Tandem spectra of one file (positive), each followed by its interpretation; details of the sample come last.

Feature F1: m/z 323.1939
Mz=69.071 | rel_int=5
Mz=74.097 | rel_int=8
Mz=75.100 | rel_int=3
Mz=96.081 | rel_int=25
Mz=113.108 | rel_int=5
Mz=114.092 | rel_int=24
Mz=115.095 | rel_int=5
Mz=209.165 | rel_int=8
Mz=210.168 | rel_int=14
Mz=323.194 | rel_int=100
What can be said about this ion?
Tentative composition C15H28N2NaO4+. This ion alone may not settle the call. Retention time: 3.6 min.
Fragment ions: 69.071 C5H9+; 74.097 C4H12N+; 96.081 C6H10N+; 113.108 C6H13N2+; 114.092 C6H12NO+; 209.165 C12H21N2O+ (loss of C3H7NaO3); 323.194 precursor

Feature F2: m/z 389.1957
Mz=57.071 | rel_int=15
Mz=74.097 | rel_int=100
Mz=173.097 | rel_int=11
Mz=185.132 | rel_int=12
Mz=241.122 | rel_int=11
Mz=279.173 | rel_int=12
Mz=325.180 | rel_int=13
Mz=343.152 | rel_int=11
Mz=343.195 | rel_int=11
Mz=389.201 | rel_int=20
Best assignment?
Ion C22H29O6+, likely [M+H]+ of C22H28O6; structure open. Retention time: 6.6 min.

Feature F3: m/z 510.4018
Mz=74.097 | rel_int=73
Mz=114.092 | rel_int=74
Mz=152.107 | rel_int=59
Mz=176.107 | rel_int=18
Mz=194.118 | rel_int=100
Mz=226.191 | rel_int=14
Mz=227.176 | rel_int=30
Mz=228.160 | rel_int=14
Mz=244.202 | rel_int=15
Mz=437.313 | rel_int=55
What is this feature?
Fragments with one fitting formula: 152.107 C9H14NO+, 114.092 C6H12NO+, 74.097 C4H12N+. Retention time: 4.6 min.

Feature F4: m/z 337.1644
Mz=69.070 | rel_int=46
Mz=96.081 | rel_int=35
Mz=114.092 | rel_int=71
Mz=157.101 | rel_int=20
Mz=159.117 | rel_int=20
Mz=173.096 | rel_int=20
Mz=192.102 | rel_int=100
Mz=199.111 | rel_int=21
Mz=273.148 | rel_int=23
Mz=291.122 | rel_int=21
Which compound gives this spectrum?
Ion C18H25O6+, likely [M+H]+ of C18H24O6; structure open. Retention time: 5.1 min.
Fragment ions: 69.070 C5H9+; 157.101 C12H13+ (loss of C6H12O6); 159.117 C12H15+ (loss of C6H10O6); 173.096 C12H13O+ (loss of C6H12O5)

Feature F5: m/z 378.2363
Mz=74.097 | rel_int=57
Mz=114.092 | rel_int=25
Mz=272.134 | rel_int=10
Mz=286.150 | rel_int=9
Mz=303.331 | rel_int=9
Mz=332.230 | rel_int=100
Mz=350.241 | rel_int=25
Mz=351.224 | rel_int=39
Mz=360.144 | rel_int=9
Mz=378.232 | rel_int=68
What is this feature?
Fragments with one fitting formula: 114.092 C6H12NO+, 74.097 C4H12N+. Retention time: 5.0 min.

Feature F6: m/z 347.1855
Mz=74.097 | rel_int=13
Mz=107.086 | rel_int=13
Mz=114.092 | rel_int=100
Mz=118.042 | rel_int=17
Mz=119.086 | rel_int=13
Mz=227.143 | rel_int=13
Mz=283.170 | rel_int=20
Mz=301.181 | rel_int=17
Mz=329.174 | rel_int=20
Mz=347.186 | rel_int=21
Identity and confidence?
The ion is C20H27O5+. Retention time: 7.5 min.
Fragment ions: 107.086 C8H11+; 118.042 C8H6O+•; 119.086 C9H11+; 227.143 C16H19O+ (loss of C4H8O4); 283.170 C19H23O2+ (loss of CH2O2 + H2O); 301.181 C19H25O3+ (loss of CH2O2); 347.186 precursor

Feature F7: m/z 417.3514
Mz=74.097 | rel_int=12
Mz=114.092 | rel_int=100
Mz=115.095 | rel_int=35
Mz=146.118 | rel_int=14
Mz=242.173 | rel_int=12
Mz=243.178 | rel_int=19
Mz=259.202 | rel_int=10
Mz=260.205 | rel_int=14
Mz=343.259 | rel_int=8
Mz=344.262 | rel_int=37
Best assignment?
Fragments with one fitting formula: 146.118 C7H16NO2+, 114.092 C6H12NO+, 74.097 C4H12N+. Retention time: 6.2 min.

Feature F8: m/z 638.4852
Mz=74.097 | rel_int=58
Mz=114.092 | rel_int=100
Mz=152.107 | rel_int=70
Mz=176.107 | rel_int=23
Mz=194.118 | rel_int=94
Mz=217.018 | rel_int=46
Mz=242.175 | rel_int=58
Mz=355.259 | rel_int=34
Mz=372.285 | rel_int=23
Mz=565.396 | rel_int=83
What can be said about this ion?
Fragments with one fitting formula: 152.107 C9H14NO+, 114.092 C6H12NO+, 74.097 C4H12N+. Retention time: 6.4 min.

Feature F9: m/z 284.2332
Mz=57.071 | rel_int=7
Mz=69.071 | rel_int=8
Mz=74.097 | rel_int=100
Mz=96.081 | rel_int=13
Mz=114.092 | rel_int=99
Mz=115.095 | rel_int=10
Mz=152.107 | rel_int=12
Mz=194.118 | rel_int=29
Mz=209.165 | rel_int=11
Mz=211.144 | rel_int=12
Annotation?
Ranked ion formulas (unconfirmed): C15H30N3O2+ (score 0.52, explains 71%). The first would be C15H29N3O2 as [M+H]+. Assuming C15H30N3O2+: peaks explained: 211.144 C11H19N2O2+, 209.165 C12H21N2O+, 152.107 C9H14NO+, 114.092 C6H12NO+, 96.081 C6H10N+, 74.097 C4H12N+, 69.071 C5H9+, 57.071 C4H9+. Retention time: 3.4 min.

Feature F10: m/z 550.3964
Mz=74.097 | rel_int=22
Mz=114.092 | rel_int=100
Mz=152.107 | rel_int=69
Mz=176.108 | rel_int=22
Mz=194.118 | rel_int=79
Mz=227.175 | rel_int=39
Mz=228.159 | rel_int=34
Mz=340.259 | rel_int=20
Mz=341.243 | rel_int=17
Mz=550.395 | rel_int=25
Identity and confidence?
Ion C29H52N5O5+, likely [M+H]+ of C29H51N5O5; structure open. Retention time: 4.9 min.
Fragment ions: 74.097 C4H12N+; 114.092 C6H12NO+; 152.107 C9H14NO+; 176.108 C11H14NO+; 194.118 C11H16NO2+; 228.159 C12H22NO3+; 341.243 C16H31N5O3+•; 550.395 precursor

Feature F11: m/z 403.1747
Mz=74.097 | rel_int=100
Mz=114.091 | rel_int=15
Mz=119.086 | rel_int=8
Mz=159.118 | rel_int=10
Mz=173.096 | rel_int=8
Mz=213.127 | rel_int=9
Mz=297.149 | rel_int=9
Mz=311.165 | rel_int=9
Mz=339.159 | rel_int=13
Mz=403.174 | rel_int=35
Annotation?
The ion is C22H27O7+. A better scan would help confirm this. Some main peaks are unassigned, so the spectrum may be mixed. Retention time: 6.3 min.

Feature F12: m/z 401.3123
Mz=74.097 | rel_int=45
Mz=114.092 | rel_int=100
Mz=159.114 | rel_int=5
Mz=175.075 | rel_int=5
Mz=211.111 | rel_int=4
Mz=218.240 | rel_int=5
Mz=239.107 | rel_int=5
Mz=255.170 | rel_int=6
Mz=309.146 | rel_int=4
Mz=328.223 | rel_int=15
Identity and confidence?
Tentative composition C20H41N4O4+. A better scan would help confirm this. Retention time: 3.6 min.
Fragment ions: 74.097 C4H12N+; 114.092 C6H12NO+; 159.114 C7H15N2O2+; 328.223 C16H30N3O4+ (loss of C4H11N)

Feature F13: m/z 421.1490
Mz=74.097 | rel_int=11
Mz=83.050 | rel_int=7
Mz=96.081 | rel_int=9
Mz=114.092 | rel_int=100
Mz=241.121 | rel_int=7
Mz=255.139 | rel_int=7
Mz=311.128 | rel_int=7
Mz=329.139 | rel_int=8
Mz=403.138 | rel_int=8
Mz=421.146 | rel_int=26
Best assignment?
Tentative composition C21H25O9+. This ion alone may not settle the call. Some main peaks are unassigned, so the spectrum may be mixed. Retention time: 4.4 min.

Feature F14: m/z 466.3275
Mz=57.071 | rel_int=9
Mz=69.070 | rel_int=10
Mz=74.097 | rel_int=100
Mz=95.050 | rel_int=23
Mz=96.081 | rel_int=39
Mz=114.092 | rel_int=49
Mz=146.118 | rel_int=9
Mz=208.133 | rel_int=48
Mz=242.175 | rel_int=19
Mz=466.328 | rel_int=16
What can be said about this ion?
Ranked ion formulas (unconfirmed): C25H44N3O5+ (score 0.66, explains 82%). The first would be C25H43N3O5 as [M+H]+. Assuming C25H44N3O5+: assigned ions: 208.133 C12H18NO2+, 146.118 C7H16NO2+, 114.092 C6H12NO+, 96.081 C6H10N+, 95.050 C6H7O+, 74.097 C4H12N+, 69.070 C5H9+, 57.071 C4H9+. Retention time: 6.7 min.

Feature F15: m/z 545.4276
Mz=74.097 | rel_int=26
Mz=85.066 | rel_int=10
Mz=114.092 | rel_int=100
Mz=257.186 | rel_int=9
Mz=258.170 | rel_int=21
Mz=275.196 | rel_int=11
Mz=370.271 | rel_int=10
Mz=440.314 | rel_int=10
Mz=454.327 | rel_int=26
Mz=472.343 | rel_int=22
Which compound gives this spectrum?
Fragments with one fitting formula: 114.092 C6H12NO+, 74.097 C4H12N+. Retention time: 5.2 min.

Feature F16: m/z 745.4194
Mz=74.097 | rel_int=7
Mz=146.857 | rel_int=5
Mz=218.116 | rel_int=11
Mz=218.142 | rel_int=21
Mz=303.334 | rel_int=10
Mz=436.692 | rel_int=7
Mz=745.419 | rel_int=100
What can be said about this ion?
The ion is C32H66NaO17+. This ion alone may not settle the call. Retention time: 4.3 min.

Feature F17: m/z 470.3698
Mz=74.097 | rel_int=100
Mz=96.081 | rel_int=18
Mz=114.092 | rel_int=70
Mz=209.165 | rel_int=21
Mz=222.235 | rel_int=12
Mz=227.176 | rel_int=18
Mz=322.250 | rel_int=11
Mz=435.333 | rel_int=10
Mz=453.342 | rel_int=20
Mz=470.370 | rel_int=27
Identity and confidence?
Ion C24H48N5O4+, likely [M+H]+ of C24H47N5O4; structure open. Retention time: 3.8 min.
Fragment ions: 74.097 C4H12N+; 96.081 C6H10N+; 114.092 C6H12NO+; 209.165 C12H21N2O+; 227.176 C12H23N2O2+; 322.250 C18H32N3O2+ (loss of C6H16N2O2); 470.370 precursor
Possible structures for C24H47N5O4 [M+H]+ (probability): 0.15 NCCCCCC(=O)NCCCCCC(=O)NCCCCCC(=O)NCCCCCC(N)=O (in silico); 0.85 none of these

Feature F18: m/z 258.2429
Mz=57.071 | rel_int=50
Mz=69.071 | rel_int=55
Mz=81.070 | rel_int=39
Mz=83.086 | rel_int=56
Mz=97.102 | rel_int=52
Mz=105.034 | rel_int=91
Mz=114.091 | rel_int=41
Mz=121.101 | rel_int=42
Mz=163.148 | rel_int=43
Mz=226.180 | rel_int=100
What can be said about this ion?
The ion is C15H32NO2+. A better scan would help confirm this. Retention time: 8.5 min.
Fragment ions: 57.071 C4H9+; 69.071 C5H9+ (loss of C10H23NO2); 81.070 C6H9+ (loss of C9H23NO2); 83.086 C6H11+ (loss of C9H21NO2); 97.102 C7H13+ (loss of C8H19NO2); 114.091 C6H12NO+ (loss of C9H20O); 121.101 C9H13+ (loss of C6H19NO2); 163.148 C12H19+ (loss of C3H13NO2)

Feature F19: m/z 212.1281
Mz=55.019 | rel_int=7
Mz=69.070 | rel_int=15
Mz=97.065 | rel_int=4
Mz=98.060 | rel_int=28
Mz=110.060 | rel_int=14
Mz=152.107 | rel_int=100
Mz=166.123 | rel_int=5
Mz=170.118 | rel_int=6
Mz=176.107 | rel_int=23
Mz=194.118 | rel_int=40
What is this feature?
Ion C11H18NO3+, likely [M+H]+ of C11H17NO3; structure open. Retention time: 3.9 min.
Fragment ions: 55.019 C3H3O+ (loss of C8H15NO2); 69.070 C5H9+ (loss of C6H9NO3); 97.065 C6H9O+ (loss of C5H9NO2); 98.060 C5H8NO+ (loss of C6H10O2); 110.060 C6H8NO+ (loss of C5H10O2); 152.107 C9H14NO+ (loss of C2H4O2); 166.123 C10H16NO+ (loss of CH2O2); 170.118 C9H16NO2+ (loss of C2H2O); 176.107 C11H14NO+ (loss of 2 H2O); 194.118 C11H16NO2+ (loss of H2O)
Possible structures for C11H17NO3 [M+H]+ (probability): 0.18 6-(pent-4-ynoylamino)hexanoic acid, C#CCCC(=O)NCCCCCC(=O)O; 0.82 none of these

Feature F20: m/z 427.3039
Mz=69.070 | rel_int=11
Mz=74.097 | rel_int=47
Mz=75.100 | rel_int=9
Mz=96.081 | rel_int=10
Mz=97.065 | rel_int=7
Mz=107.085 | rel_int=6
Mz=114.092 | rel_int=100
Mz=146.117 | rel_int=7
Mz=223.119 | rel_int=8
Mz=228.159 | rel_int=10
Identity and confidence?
Fragments with one fitting formula: 114.092 C6H12NO+, 97.065 C6H9O+, 96.081 C6H10N+, 74.097 C4H12N+, 69.070 C5H9+. Retention time: 6.4 min.

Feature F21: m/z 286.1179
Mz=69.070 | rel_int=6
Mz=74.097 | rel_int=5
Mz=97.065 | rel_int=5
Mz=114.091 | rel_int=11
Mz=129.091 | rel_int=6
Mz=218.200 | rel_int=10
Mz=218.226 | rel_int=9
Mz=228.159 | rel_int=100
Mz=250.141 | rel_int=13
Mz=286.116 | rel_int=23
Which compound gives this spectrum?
Mass differences fit HCl to 250.141. Fragments with one fitting formula: 129.091 C7H13O2+, 74.097 C4H12N+, 69.070 C5H9+. Retention time: 6.3 min.

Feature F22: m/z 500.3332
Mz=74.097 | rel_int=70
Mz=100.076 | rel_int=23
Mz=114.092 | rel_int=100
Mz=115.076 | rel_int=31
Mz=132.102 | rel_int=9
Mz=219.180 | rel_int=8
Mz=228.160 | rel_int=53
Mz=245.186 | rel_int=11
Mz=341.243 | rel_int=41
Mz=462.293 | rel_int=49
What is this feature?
Ion C25H46N3O7+, likely [M+H]+ of C25H45N3O7; structure open. Likely class: Fatty Acyls. A better scan would help confirm this. Retention time: 5.5 min.
Fragment ions: 74.097 C4H12N+; 100.076 C5H10NO+; 114.092 C6H12NO+; 115.076 C6H11O2+; 132.102 C6H14NO2+; 228.160 C12H22NO3+; 245.186 C12H25N2O3+
Possible structures for C25H45N3O7 [M+H]+ (probability): 0.11 COC(=O)CCCCC(=O)NCCCCCC(=O)NCCCCCC(=O)NCCCCCC(=O)O (in silico); 0.89 none of these

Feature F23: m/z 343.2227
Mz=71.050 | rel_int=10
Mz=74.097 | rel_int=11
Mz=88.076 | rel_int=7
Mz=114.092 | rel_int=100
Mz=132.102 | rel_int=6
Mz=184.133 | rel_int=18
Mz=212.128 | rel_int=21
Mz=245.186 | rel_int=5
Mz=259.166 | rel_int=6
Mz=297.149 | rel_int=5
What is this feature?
Ion C17H31N2O5+, likely [M+H]+ of C17H30N2O5; structure open. Retention time: 3.9 min.
Fragment ions: 71.050 C4H7O+; 74.097 C4H12N+; 88.076 C4H10NO+; 114.092 C6H12NO+; 132.102 C6H14NO2+; 184.133 C10H18NO2+ (loss of C7H13NO3); 212.128 C11H18NO3+ (loss of C6H13NO2); 259.166 C12H23N2O4+ (loss of C5H8O)

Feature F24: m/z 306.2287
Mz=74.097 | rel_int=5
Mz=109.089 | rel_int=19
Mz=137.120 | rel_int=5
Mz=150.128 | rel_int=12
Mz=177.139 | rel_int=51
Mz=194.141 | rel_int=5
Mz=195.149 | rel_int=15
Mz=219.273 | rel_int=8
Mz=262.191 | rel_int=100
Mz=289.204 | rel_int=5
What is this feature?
Tentative composition C16H28N5O+. Retention time: 6.4 min.

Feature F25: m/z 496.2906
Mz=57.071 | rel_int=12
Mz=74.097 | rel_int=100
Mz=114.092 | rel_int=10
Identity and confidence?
Ranked ion formulas (unconfirmed): C26H42NO8+ (score 0.54, explains 58%). Assuming C26H42NO8+: main product ions: 114.092 C6H12NO+, 74.097 C4H12N+, 57.071 C4H9+. Retention time: 6.6 min.

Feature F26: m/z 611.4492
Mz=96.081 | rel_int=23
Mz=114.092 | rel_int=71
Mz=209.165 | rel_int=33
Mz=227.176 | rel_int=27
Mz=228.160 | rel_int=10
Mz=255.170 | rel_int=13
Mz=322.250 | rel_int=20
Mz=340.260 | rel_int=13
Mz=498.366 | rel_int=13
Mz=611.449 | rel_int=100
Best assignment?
Fragments with one fitting formula: 114.092 C6H12NO+, 96.081 C6H10N+. Retention time: 3.4 min.

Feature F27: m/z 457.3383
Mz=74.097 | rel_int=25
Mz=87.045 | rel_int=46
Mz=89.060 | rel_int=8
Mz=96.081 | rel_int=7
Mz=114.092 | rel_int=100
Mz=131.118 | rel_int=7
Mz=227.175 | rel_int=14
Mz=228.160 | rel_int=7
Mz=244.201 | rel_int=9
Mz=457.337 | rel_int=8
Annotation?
Ion C23H45N4O5+, likely [M+H]+ of C23H44N4O5; structure open. Retention time: 4.0 min.
Fragment ions: 74.097 C4H12N+; 87.045 C4H7O2+; 96.081 C6H10N+; 114.092 C6H12NO+; 131.118 C6H15N2O+; 228.160 C12H22NO3+; 457.337 precursor

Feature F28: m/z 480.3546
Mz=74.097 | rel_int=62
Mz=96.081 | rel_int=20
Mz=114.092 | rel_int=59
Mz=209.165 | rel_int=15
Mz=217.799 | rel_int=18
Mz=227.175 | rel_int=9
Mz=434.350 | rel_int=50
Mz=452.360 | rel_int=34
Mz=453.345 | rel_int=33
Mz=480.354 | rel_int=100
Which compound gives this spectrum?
Tentative composition C25H46N5O4+. This ion alone may not settle the call. Retention time: 3.5 min.
Fragment ions: 74.097 C4H12N+; 96.081 C6H10N+; 114.092 C6H12NO+; 209.165 C12H21N2O+; 434.350 C24H44N5O2+ (loss of CH2O2); 452.360 C24H46N5O3+ (loss of CO); 453.345 C24H45N4O4+ (loss of HCN); 480.354 precursor

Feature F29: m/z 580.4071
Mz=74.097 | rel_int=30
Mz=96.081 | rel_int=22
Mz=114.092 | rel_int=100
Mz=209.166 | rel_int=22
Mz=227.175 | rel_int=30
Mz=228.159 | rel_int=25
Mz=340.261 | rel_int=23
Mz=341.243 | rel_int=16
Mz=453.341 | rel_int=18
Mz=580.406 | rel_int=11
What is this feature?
Tentative composition C30H54N5O6+. This ion alone may not settle the call. Retention time: 4.4 min.
Fragment ions: 74.097 C4H12N+; 96.081 C6H10N+; 114.092 C6H12NO+; 209.166 C12H21N2O+; 340.261 C18H34N3O3+; 341.243 C16H31N5O3+•; 580.406 precursor

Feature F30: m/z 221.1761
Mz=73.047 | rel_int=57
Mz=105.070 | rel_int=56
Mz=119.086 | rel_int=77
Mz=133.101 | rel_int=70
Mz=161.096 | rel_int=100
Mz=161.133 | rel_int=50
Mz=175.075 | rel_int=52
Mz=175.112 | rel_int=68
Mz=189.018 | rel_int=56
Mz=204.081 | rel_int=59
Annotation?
Fragments with one fitting formula: 161.133 C12H17+. Retention time: 6.4 min.

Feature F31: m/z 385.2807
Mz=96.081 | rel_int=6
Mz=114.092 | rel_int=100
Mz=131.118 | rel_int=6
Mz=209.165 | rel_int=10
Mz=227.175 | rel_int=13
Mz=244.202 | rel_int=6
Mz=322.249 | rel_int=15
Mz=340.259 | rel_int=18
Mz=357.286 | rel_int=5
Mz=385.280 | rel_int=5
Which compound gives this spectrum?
Ion C19H37N4O4+, likely [M+H]+ of C19H36N4O4; structure open. Likely class: Carboxylic acids and derivatives. Retention time: 3.0 min.
Fragment ions: 96.081 C6H10N+; 114.092 C6H12NO+; 131.118 C6H15N2O+; 209.165 C12H21N2O+ (loss of C7H16N2O3); 227.175 C12H23N2O2+ (loss of C7H14N2O2); 244.202 C12H26N3O2+ (loss of C7H11NO2); 385.280 precursor

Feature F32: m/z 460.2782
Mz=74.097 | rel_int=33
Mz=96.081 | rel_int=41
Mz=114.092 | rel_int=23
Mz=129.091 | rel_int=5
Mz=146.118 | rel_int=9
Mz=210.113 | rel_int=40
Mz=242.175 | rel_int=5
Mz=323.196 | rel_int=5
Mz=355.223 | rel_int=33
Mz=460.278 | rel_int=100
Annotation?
Ion C23H39N3NaO5+, likely [M+Na]+ of C23H39N3O5; structure open. This ion alone may not settle the call. Retention time: 5.3 min.
Fragment ions: 74.097 C4H12N+; 96.081 C6H10N+; 114.092 C6H12NO+; 129.091 C7H13O2+; 146.118 C7H16NO2+; 210.113 C11H16NO3+; 242.175 C13H24NO3+; 323.196 C15H28N2NaO4+ (loss of C8H11NO); 355.223 C16H32N2NaO5+ (loss of C7H7N); 460.278 precursor

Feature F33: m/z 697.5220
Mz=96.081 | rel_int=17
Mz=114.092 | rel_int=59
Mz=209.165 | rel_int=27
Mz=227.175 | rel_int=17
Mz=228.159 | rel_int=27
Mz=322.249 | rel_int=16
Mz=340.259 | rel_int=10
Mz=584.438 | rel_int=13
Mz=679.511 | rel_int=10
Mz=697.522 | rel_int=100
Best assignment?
Likely NCCCCCC(=O)NCCCCCC(=O)NCCCCCC(=O)NCCCCCC(=O)NCCCCCC(=O)NCCCCCC(=O)O (C36H68N6O7, [M+H]+). Retention time: 3.8 min.
Fragment ions: 96.081 C6H10N+; 114.092 C6H12NO+; 209.165 C12H21N2O+; 227.175 C12H23N2O2+; 228.159 C12H22NO3+; 322.249 C16H30N6O+•; 340.259 C16H32N6O2+•; 697.522 precursor
Possible structures for C36H68N6O7 [M+H]+ (probability): 0.79 NCCCCCC(=O)NCCCCCC(=O)NCCCCCC(=O)NCCCCCC(=O)NCCCCCC(=O)NCCCCCC(=O)O; 0.21 none of these

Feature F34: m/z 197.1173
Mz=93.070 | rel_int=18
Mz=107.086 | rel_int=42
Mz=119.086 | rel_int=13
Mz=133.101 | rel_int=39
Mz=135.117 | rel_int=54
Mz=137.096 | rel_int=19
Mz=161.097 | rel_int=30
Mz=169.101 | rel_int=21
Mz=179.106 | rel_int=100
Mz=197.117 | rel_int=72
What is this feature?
Likely Loliolide, CC1(C)CC(O)CC2(C)OC(=O)C=C12 (C11H16O3, [M+H]+). Likely class: Benzofurans. Retention time: 4.2 min.
Fragment ions: 93.070 C7H9+ (loss of C4H8O3); 107.086 C8H11+ (loss of C3H6O3); 119.086 C9H11+ (loss of C2H6O3); 133.101 C10H13+ (loss of CH2O2 + H2O); 135.117 C10H15+ (loss of CH2O3); 137.096 C9H13O+ (loss of C2H4O2); 161.097 C11H13O+ (loss of 2 H2O); 179.106 C11H15O2+ (loss of H2O); 197.117 precursor
Possible structures for C11H16O3 [M+H]+ (probability): 0.83 Loliolide, CC1(C)CC(O)CC2(C)OC(=O)C=C12; 0.17 none of these

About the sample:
Source given for the study: environmental samples
Mass spectrometer: Q Exactive HF
Preparation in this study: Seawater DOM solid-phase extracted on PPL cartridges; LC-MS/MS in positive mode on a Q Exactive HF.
Material: seawater dissolved organic matter
Method: LC-MS/MS positive mode, Q Exactive HF
Setting: ocean cast 43
Extract: PPL solid-phase extraction
Dataset: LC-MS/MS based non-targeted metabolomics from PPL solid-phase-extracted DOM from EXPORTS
